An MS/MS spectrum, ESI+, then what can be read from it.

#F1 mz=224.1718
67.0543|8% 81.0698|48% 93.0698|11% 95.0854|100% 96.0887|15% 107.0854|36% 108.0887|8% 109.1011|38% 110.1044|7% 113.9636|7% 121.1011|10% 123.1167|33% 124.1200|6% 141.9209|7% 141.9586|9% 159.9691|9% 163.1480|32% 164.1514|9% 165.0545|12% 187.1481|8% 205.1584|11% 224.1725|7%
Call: C14H23O2+; most likely C14H22O2 as [M+H]+. No structure assigned. What was isolated is the M+1 isotope of that ion. RT = 3.3 min

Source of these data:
Sample origin: Mandrillus sphinx
MS platform: Q Exactive
Preparation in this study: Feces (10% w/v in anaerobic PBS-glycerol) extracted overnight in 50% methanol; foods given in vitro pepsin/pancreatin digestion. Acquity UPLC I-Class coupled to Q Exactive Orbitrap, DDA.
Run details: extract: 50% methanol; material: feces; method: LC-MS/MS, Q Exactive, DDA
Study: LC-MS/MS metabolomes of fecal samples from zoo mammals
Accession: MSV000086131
